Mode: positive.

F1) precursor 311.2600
79.055 3 C6H7+
81.070 9 C6H9+
83.086 26 C6H11+
85.101 4 C6H13+
93.070 6 C7H9+
95.086 10 C7H11+
97.065 3 C6H9O+
97.101 22 C7H13+
107.086 7 C8H11+
109.101 7 C8H13+
111.044 5 C6H7O2+
111.081 3 C7H11O+
111.117 7 C8H15+
121.101 9 C9H13+ (C10H22O3 lost)
123.081 3 C8H11O+ (C11H24O2 lost)
123.117 6 C9H15+ (C10H20O3 lost)
125.060 10 C7H9O2+ (C12H26O lost)
129.055 2 C6H9O3+ (C13H26 lost)
133.101 3 C10H13+ (C9H22O3 lost)
135.117 7 C10H15+ (C9H20O3 lost)
137.133 3 C10H17+ (C9H18O3 lost)
149.133 6 C11H17+ (C8H18O3 lost)
159.117 3 C12H15+ (C7H20O3 lost)
163.112 4 C11H15O+ (C8H20O2 lost)
167.107 3 C10H15O2+ (C9H20O lost)
177.128 5
181.123 6 C11H17O2+ (C8H18O lost)
195.138 6 C12H19O2+ (C7H16O lost)
205.196 4 C15H25+ (C4H10O3 lost)
209.154 3 C13H21O2+ (C6H14O lost)
215.180 4 C16H23+ (C3H12O3 lost)
233.190 15 C16H25O+ (C3H10O2 lost)
251.201 32 C16H27O2+ (C3H8O lost)
279.196 21
297.206 38
311.258 100 precursor
What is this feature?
Ion formula C19H35O3+; adduct and structure open. Confidence 0.97. Observed at 628 s.

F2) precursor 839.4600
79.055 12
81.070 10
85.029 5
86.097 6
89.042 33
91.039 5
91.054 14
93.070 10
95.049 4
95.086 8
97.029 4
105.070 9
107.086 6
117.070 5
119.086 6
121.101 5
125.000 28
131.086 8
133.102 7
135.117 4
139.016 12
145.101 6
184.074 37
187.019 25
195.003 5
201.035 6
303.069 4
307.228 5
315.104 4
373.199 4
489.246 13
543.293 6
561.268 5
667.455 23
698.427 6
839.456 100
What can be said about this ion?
Low-mass fragments fit 145.101 C11H13+, 135.117 C10H15+, 133.102 C10H13+, 131.086 C10H11+, 121.101 C9H13+, 119.086 C9H11+, 117.070 C9H9+, 107.086 C8H11+, 105.070 C8H9+, 97.029 C5H5O2+, 95.086 C7H11+, 95.049 C6H7O+, 93.070 C7H9+, 91.054 C7H7+, 91.039 C3H7O3+, 86.097 C5H12N+, 85.029 C4H5O2+, 81.070 C6H9+, 79.055 C6H7+. Possible markers: 91.054 (benzyl or tropylium). Observed at 631 s.

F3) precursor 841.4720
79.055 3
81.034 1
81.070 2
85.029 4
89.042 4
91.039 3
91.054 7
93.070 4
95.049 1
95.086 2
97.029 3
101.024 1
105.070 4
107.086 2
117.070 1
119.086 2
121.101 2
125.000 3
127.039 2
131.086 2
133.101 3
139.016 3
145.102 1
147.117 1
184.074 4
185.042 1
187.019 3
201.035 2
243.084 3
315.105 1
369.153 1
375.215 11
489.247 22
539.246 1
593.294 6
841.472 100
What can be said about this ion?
Low-mass fragments fit 145.102 C11H13+, 133.101 C10H13+, 131.086 C10H11+, 127.039 C6H7O3+, 121.101 C9H13+, 119.086 C9H11+, 117.070 C9H9+, 107.086 C8H11+, 105.070 C8H9+, 101.024 C4H5O3+, 97.029 C5H5O2+, 95.086 C7H11+, 95.049 C6H7O+, 93.070 C7H9+, 91.054 C7H7+, 91.039 C3H7O3+, 85.029 C4H5O2+, 81.070 C6H9+, 81.034 C5H5O+, 79.055 C6H7+. Possible markers: 91.054 (benzyl or tropylium). Observed at 621 s.

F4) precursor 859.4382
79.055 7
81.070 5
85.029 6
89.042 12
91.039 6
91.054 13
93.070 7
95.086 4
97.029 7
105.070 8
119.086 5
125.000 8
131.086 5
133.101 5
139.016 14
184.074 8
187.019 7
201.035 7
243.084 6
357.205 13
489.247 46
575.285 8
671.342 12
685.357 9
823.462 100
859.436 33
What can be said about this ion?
Losses from the precursor: HCl to 823.462. Low-mass fragments fit 133.101 C10H13+, 105.070 C8H9+, 97.029 C5H5O2+, 93.070 C7H9+, 91.054 C7H7+, 91.039 C3H7O3+, 85.029 C4H5O2+, 81.070 C6H9+, 79.055 C6H7+. Observed at 643 s.

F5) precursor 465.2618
81.070 6 C6H9+
83.086 16 C6H11+
95.086 5 C7H11+
97.101 14 C7H13+
98.984 23 H4O4P+
111.117 4 C8H15+
121.101 7 C9H13+
135.117 6 C10H15+
137.000 5 C3H6O4P+
155.011 55 C3H8O5P+
237.222 8 C16H29O+
311.258 100 C19H35O3+ (C3H7O5P lost)
447.251 16 C22H40O7P+ (H2O lost)
Identity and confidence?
Ion formula probably C22H42O8P+. Confidence 0.81. Observed at 616 s.

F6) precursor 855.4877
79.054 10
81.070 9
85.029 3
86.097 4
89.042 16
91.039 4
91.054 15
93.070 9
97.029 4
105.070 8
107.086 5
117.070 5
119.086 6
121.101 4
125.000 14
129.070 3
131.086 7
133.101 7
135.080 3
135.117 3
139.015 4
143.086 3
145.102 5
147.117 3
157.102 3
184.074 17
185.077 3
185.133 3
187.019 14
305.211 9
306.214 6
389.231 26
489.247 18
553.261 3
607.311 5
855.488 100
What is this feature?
Low-mass fragments fit 157.102 C12H13+, 147.117 C11H15+, 145.102 C11H13+, 143.086 C11H11+, 135.117 C10H15+, 135.080 C9H11O+, 133.101 C10H13+, 131.086 C10H11+, 129.070 C10H9+, 121.101 C9H13+, 119.086 C9H11+, 117.070 C9H9+, 107.086 C8H11+, 105.070 C8H9+, 97.029 C5H5O2+, 93.070 C7H9+, 91.054 C7H7+, 91.039 C3H7O3+, 86.097 C5H12N+, 85.029 C4H5O2+, 81.070 C6H9+, 79.054 C6H7+. Possible markers: 91.054 (benzyl or tropylium). Observed at 645 s.

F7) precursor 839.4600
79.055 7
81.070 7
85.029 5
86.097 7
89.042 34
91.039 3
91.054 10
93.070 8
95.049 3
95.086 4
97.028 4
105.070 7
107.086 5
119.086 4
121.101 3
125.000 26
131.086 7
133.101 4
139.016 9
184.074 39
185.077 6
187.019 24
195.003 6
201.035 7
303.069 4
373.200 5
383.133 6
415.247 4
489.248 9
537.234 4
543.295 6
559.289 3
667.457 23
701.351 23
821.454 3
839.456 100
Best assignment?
Low-mass fragments fit 133.101 C10H13+, 131.086 C10H11+, 121.101 C9H13+, 119.086 C9H11+, 107.086 C8H11+, 105.070 C8H9+, 97.028 C5H5O2+, 95.086 C7H11+, 95.049 C6H7O+, 93.070 C7H9+, 91.054 C7H7+, 91.039 C3H7O3+, 86.097 C5H12N+, 85.029 C4H5O2+, 81.070 C6H9+, 79.055 C6H7+. Possible markers: 91.054 (benzyl or tropylium). Observed at 632 s.

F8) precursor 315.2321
79.055 28 C6H7+
81.070 34 C6H9+
91.054 47 C7H7+
93.070 39 C7H9+
95.086 25 C7H11+
105.070 38 C8H9+
107.086 24 C8H11+
109.101 14 C8H13+
117.070 73 C9H9+ (C12H22O2 lost)
119.086 39 C9H11+ (C12H20O2 lost)
121.101 31 C9H13+ (C12H18O2 lost)
129.070 29 C10H9+ (C11H22O2 lost)
131.086 71 C10H11+ (C11H20O2 lost)
133.101 46 C10H13+ (C11H18O2 lost)
135.117 19 C10H15+ (C11H16O2 lost)
143.086 23 C11H11+ (C10H20O2 lost)
145.101 53 C11H13+ (C10H18O2 lost)
147.117 24 C11H15+ (C10H16O2 lost)
155.086 15 C12H11+ (C9H20O2 lost)
157.102 25 C12H13+ (C9H18O2 lost)
159.117 48 C12H15+ (C9H16O2 lost)
161.096 17 C11H13O+ (C10H18O lost)
169.101 18 C13H13+ (C8H18O2 lost)
171.117 26 C13H15+ (C8H16O2 lost)
173.133 36 C13H17+ (C8H14O2 lost)
181.102 16
185.133 21 C14H17+ (C7H14O2 lost)
187.148 16 C14H19+ (C7H12O2 lost)
195.117 16
199.112 18 C14H15O+ (C7H16O lost)
199.148 21 C15H19+ (C6H12O2 lost)
223.149 16
241.195 18 C18H25+ (C3H6O2 lost)
265.195 33 C20H25+ (CH6O2 lost)
283.206 46 C20H27O+ (CH4O lost)
315.232 100 precursor
Best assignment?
A weak lead: FA 20:5;O methyl ester, C21H32O3, [M+H-H2O]+. Confidence 0.84. Observed at 639 s.

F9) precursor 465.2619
81.070 8 C6H9+
83.086 16 C6H11+
95.086 6 C7H11+
97.101 15 C7H13+
98.984 24 H4O4P+
111.117 5 C8H15+
121.101 7 C9H13+
135.117 6 C10H15+
137.000 5 C3H6O4P+
155.011 54 C3H8O5P+
237.222 9 C16H29O+
311.258 100 C19H35O3+ (C3H7O5P lost)
447.251 16 C22H40O7P+ (H2O lost)
What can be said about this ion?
Ion formula probably C22H42O8P+. Confidence 0.81. Observed at 630 s.

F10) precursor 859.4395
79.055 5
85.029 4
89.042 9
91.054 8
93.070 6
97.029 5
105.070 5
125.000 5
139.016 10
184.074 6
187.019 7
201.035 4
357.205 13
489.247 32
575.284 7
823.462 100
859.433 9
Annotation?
Losses from the precursor: HCl to 823.462. Low-mass fragments fit 105.070 C8H9+, 93.070 C7H9+, 91.054 C7H7+. Observed at 640 s.

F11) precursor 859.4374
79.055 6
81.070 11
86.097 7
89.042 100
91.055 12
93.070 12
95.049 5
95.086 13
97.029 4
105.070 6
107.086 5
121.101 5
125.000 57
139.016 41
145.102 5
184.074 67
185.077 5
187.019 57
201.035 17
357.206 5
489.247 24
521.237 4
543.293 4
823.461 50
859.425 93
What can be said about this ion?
Losses from the precursor: HCl to 823.461. Low-mass fragments fit 145.102 C11H13+, 105.070 C8H9+, 95.086 C7H11+, 93.070 C7H9+, 91.055 C7H7+, 86.097 C5H12N+, 81.070 C6H9+, 79.055 C6H7+. Observed at 654 s.

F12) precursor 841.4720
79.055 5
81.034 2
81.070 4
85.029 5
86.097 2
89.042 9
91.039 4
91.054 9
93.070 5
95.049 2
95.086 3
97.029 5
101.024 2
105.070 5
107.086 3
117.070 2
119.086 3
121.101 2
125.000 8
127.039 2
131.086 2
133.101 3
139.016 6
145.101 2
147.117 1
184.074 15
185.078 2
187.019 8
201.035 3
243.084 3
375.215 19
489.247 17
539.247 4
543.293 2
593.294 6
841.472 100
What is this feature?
Low-mass fragments fit 147.117 C11H15+, 145.101 C11H13+, 133.101 C10H13+, 131.086 C10H11+, 127.039 C6H7O3+, 121.101 C9H13+, 119.086 C9H11+, 117.070 C9H9+, 107.086 C8H11+, 105.070 C8H9+, 101.024 C4H5O3+, 97.029 C5H5O2+, 95.086 C7H11+, 95.049 C6H7O+, 93.070 C7H9+, 91.054 C7H7+, 91.039 C3H7O3+, 86.097 C5H12N+, 85.029 C4H5O2+, 81.070 C6H9+, 81.034 C5H5O+, 79.055 C6H7+. Possible markers: 91.054 (benzyl or tropylium). Observed at 626 s.

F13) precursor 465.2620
81.070 6 C6H9+
83.086 17 C6H11+
95.086 5 C7H11+
97.101 15 C7H13+
98.984 24 H4O4P+
111.117 5 C8H15+
121.101 7 C9H13+
135.117 5 C10H15+
137.000 5 C3H6O4P+
155.011 56 C3H8O5P+
237.222 9 C16H29O+
311.258 100 C19H35O3+ (C3H7O5P lost)
447.251 15 C22H40O7P+ (H2O lost)
Annotation?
Ion formula probably C22H42O8P+. Likely class: Glycerophospholipids. Confidence 0.81. Observed at 624 s.

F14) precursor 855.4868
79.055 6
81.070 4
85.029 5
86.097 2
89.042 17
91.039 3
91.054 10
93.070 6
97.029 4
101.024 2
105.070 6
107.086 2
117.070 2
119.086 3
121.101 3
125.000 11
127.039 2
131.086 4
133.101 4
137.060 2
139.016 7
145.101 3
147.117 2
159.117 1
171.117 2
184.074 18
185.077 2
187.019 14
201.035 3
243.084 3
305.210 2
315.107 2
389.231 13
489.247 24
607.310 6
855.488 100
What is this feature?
Low-mass fragments fit 171.117 C13H15+, 159.117 C12H15+, 147.117 C11H15+, 145.101 C11H13+, 137.060 C8H9O2+, 133.101 C10H13+, 131.086 C10H11+, 127.039 C6H7O3+, 121.101 C9H13+, 119.086 C9H11+, 117.070 C9H9+, 107.086 C8H11+, 105.070 C8H9+, 101.024 C4H5O3+, 97.029 C5H5O2+, 93.070 C7H9+, 91.054 C7H7+, 91.039 C3H7O3+, 86.097 C5H12N+, 85.029 C4H5O2+, 81.070 C6H9+, 79.055 C6H7+. Possible markers: 91.054 (benzyl or tropylium). Observed at 635 s.

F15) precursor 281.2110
79.055 16 C6H7+
81.034 29 C5H5O+
81.070 20 C6H9+
85.101 89 C6H13+ (C11H16O3 lost)
91.054 19 C7H7+ (C10H22O3 lost)
93.070 21 C7H9+ (C10H20O3 lost)
95.049 12 C6H7O+ (C11H22O2 lost)
95.086 32 C7H11+ (C10H18O3 lost)
105.070 26 C8H9+ (C9H20O3 lost)
107.086 22 C8H11+ (C9H18O3 lost)
109.101 15 C8H13+ (C9H16O3 lost)
113.096 100 C7H13O+ (C10H16O2 lost)
119.086 37 C9H11+ (C8H18O3 lost)
121.065 15 C8H9O+ (C9H20O2 lost)
121.101 15 C9H13+ (C8H16O3 lost)
123.081 25 C8H11O+ (C9H18O2 lost)
125.096 12 C8H13O+ (C9H16O2 lost)
131.086 14 C10H11+ (C7H18O3 lost)
133.101 47 C10H13+ (C7H16O3 lost)
135.081 14 C9H11O+ (C8H18O2 lost)
137.096 22 C9H13O+ (C8H16O2 lost)
143.086 23 C11H11+ (C6H18O3 lost)
147.117 13 C11H15+ (C6H14O3 lost)
151.112 50 C10H15O+ (C7H14O2 lost)
157.102 14
159.081 33
161.096 15
165.128 70 C11H17O+ (C6H12O2 lost)
171.117 24
197.133 13 C15H17+ (C2H12O3 lost)
203.180 11 C15H23+ (C2H6O3 lost)
207.116 10
221.190 14 C15H25O+ (C2H4O2 lost)
231.175 13 C16H23O+ (CH6O2 lost)
249.185 76 C16H25O2+ (CH4O lost)
263.179 17
Best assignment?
Likely formula C17H28O3 ([M+H]+, ion C17H29O3+). Likely class: Fatty Acyls. Confidence 0.85. Observed at 638 s.

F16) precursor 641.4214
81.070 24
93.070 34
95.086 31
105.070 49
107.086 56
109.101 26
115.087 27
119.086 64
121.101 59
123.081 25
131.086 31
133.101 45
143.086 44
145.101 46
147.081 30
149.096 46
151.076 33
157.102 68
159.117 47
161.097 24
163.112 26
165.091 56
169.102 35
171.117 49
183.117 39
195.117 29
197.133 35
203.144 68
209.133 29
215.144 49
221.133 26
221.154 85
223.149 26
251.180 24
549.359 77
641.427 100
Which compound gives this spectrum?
Formula candidates: C42H57O5+ (score 0.63, explains 100%). If right, neutral C42H56O5, [M+H]+. If C42H57O5+: assigned ions: 549.359 C35H49O5+, 251.180 C19H23+, 223.149 C17H19+, 221.154 C14H21O2+, 221.133 C17H17+, 215.144 C15H19O+, 209.133 C16H17+, 203.144 C14H19O+, 197.133 C15H17+, 195.117 C15H15+, 183.117 C14H15+, 171.117 C13H15+, 169.102 C13H13+, 165.091 C10H13O2+, 163.112 C11H15O+, 161.097 C11H13O+, 159.117 C12H15+, 157.102 C12H13+, 151.076 C9H11O2+, 149.096 C10H13O+, 147.081 C10H11O+, 145.101 C11H13+, 143.086 C11H11+, 133.101 C10H13+, 131.086 C10H11+, 123.081 C8H11O+, 121.101 C9H13+, 119.086 C9H11+, 109.101 C8H13+, 107.086 C8H11+, 105.070 C8H9+, 95.086 C7H11+, 93.070 C7H9+, 81.070 C6H9+. Observed at 635 s.

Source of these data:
Species: Pseudo-nitzschia delicatissima
Acquired on: Q-Exactive
Study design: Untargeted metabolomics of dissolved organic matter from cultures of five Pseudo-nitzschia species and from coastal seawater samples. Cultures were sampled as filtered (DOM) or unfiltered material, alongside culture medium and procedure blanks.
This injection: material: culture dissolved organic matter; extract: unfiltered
Data set: Pseudonitzschia Metabolomes
Keywords: Pseudonitzschia, DOM, Non-targted metabolomics
